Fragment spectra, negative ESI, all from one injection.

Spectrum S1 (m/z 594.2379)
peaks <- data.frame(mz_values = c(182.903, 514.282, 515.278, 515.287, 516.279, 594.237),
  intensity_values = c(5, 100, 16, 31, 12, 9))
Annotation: Best ion formula, uncertain: C26H44NO10S2-. RT = 962 s Energy setting: 15.
Peak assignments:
- 514.282 = C26H44NO7S- loss of SO3
- 516.279 = C25H42NO10- loss of CH2S2
- 594.237 = C26H44NO10S2- precursor
Possible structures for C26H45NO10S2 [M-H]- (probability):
- 3-Sulfocholyltaurine, CC(CCC(=O)NCCS(=O)(=O)O)C1CCC2C3C(O)CC4CC(OS(=O)(=O)O)CCC4(C)C3CC(O)C12C 0.09
- CC(CCC(=O)NCCS(=O)(=O)O)C1CCC2C3C(OS(=O)(=O)O)C(O)C4CC(O)CCC4(C)C3CCC12C 0.05
- CC(CCC(=O)NCCS(=O)(=O)O)C1CCC2C3C(OS(=O)(=O)O)CC4CC(O)CCC4(C)C3CC(O)C12C 0.03
- something else 0.83

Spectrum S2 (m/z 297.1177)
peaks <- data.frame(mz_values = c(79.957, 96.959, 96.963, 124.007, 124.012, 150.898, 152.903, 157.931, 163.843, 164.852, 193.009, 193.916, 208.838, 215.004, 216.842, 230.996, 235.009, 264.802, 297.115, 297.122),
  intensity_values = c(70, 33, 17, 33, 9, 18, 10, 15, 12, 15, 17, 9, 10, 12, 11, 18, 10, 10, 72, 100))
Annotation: Likely multiply charged ion. This ion alone may not settle the call. The spectrum may be mixed. RT = 975 s Energy setting: 15.

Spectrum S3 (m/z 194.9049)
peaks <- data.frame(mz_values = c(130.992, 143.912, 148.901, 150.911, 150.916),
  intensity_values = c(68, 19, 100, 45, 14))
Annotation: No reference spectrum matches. No confident formula. Neutral losses: CO2 to 150.916, CH2O2 to 148.901. RT = 972 s Energy setting: 15.

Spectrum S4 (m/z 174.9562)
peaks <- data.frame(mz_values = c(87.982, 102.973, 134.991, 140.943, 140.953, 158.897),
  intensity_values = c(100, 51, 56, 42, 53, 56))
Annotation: Best ion formula, uncertain: CH5O6P2-. Much of the strong signal is not assigned to this ion. RT = 959 s Energy setting: 15.

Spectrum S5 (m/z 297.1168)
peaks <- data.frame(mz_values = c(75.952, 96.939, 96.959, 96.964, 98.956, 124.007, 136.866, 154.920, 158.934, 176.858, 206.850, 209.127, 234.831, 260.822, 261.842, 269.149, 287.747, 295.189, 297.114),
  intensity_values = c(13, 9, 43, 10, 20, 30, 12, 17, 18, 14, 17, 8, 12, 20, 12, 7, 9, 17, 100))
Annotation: Likely multiply charged ion. This ion alone may not settle the call. The spectrum may be mixed. RT = 981 s Energy setting: 15.

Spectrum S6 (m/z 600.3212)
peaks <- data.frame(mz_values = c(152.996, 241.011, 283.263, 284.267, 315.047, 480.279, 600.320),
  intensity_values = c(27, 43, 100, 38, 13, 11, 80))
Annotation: Probably LPI 18:0, C27H53O12P, as [M-H]-. The selected precursor is its M+1 isotope peak. RT = 955 s Energy setting: 15.

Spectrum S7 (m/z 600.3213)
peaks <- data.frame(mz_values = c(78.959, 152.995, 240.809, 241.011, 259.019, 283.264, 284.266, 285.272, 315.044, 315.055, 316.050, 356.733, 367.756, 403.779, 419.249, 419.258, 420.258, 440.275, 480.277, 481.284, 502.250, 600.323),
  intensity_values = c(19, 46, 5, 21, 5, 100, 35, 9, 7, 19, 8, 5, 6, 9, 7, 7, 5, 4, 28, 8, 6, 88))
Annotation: Probably LPI 18:0, C27H53O12P, as [M-H]-. The selected precursor is its M+1 isotope peak. RT = 962 s Energy setting: 15.

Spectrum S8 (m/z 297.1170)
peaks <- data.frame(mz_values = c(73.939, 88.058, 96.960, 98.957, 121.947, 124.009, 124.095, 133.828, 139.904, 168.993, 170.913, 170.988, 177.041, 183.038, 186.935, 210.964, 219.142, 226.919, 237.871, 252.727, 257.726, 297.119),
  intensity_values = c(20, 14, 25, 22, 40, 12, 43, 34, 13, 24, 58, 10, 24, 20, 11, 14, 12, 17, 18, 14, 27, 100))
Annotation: Likely multiply charged ion. This ion alone may not settle the call. The spectrum may be mixed. RT = 964 s Energy setting: 15.

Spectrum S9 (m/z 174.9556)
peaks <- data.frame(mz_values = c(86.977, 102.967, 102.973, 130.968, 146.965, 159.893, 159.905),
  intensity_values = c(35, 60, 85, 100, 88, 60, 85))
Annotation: Best ion formula, uncertain: CH5O6P2-. This scan alone may not settle the call. Much of the strong signal is not assigned to this ion. RT = 953 s Energy setting: 15.

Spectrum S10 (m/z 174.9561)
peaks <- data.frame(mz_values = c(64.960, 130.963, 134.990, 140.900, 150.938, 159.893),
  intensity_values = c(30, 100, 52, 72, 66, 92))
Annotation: Best ion formula, uncertain: CH5O6P2-. Much of the strong signal is not assigned to this ion. RT = 978 s Energy setting: 15.

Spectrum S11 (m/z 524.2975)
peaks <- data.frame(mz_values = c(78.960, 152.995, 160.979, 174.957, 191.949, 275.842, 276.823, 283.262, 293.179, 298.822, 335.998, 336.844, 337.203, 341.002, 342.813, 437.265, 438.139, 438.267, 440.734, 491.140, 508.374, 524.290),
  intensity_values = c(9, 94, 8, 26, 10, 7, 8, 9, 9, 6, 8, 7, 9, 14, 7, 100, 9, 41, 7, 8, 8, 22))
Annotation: The ion is C24H47NO9P-. This scan alone may not settle the call. RT = 954 s Energy setting: 15.

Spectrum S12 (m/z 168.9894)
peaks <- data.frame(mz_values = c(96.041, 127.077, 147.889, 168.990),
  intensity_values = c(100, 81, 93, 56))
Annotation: Best ion formula, uncertain: C3H6O6P-. Much of the strong signal is not assigned to this ion. RT = 959 s Energy setting: 15.

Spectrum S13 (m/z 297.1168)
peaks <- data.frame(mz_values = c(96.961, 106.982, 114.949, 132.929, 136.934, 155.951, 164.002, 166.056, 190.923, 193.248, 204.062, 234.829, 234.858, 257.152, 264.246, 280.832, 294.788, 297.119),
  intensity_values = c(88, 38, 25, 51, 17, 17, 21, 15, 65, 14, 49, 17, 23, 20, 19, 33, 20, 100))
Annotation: Likely multiply charged ion. This ion alone may not settle the call. The spectrum may be mixed. RT = 981 s Energy setting: 15.

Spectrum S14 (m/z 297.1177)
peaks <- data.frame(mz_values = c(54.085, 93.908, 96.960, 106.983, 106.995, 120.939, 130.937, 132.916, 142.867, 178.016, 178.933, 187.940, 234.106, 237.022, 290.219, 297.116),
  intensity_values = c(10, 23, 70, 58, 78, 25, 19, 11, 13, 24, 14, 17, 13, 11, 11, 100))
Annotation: Likely multiply charged ion. This ion alone may not settle the call. The spectrum may be mixed. RT = 975 s Energy setting: 15.

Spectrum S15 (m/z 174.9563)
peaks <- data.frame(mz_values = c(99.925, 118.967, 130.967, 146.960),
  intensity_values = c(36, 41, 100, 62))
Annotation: Likely inorganic or metal-containing ion. This scan alone may not settle the call. RT = 985 s Energy setting: 15.

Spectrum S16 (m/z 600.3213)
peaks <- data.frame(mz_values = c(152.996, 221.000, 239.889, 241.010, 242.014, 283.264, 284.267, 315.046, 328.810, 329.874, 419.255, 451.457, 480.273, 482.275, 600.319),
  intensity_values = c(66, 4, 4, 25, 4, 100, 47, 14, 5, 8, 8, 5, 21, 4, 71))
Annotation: Probably LPI 18:0, C27H53O12P, as [M-H]-. The selected precursor is its M+1 isotope peak. RT = 961 s Energy setting: 15.

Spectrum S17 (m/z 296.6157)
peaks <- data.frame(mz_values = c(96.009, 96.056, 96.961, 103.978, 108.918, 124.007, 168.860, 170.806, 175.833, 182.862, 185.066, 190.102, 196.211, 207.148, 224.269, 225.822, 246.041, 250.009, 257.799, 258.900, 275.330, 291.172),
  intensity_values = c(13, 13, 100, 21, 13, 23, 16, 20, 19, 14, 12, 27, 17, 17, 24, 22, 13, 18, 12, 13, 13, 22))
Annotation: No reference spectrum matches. No confident formula. RT = 967 s Energy setting: 15.

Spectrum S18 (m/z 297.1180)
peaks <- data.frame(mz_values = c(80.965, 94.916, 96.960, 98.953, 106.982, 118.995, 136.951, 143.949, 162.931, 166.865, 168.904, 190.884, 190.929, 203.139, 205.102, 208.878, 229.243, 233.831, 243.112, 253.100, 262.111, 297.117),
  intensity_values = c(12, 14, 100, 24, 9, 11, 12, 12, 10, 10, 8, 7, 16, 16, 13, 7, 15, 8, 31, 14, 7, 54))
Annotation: Likely multiply charged ion. This ion alone may not settle the call. The spectrum may be mixed. RT = 970 s Energy setting: 15.

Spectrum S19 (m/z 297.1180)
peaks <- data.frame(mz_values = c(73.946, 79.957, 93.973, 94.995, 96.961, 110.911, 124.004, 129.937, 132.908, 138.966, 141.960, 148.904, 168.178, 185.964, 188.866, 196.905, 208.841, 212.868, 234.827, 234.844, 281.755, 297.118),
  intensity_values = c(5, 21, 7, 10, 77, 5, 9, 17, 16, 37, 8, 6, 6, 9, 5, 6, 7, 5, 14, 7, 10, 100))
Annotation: Likely multiply charged ion. This ion alone may not settle the call. The spectrum may be mixed. RT = 971 s Energy setting: 15.

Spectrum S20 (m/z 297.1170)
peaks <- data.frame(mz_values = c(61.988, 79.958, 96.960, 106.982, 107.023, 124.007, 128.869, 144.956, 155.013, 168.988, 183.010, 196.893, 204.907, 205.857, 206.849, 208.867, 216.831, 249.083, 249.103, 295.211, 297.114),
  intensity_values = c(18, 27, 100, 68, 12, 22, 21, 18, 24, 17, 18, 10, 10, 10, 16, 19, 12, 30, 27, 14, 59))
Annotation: Likely multiply charged ion. This ion alone may not settle the call. The spectrum may be mixed. RT = 965 s Energy setting: 15.

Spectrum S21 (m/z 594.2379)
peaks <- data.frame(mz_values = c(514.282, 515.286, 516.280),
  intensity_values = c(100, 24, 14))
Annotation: Best ion formula, uncertain: C26H44NO10S2-. Likely class: Steroids and steroid derivatives. RT = 961 s Energy setting: 15.
Peak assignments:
- 514.282 = C26H44NO7S- loss of SO3
- 516.280 = C25H42NO10- loss of CH2S2
Possible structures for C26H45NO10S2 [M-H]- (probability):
- 3-Sulfocholyltaurine, CC(CCC(=O)NCCS(=O)(=O)O)C1CCC2C3C(O)CC4CC(OS(=O)(=O)O)CCC4(C)C3CC(O)C12C 0.09
- CC(CCC(=O)NCCS(=O)(=O)O)C1CCC2C3C(OS(=O)(=O)O)C(O)C4CC(O)CCC4(C)C3CCC12C 0.05
- CC(CCC(=O)NCCS(=O)(=O)O)C1CCC2C3C(OS(=O)(=O)O)CC4CC(O)CCC4(C)C3CC(O)C12C 0.03
- something else 0.83

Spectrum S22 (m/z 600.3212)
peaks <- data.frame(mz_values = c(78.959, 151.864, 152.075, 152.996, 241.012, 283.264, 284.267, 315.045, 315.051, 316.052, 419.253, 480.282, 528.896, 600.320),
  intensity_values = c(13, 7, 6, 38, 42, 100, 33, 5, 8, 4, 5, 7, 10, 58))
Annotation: Probably LPI 18:0, C27H53O12P, as [M-H]-. The selected precursor is its M+1 isotope peak. RT = 954 s Energy setting: 15.

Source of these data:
MS platform: Waters SYNAPT G2-S
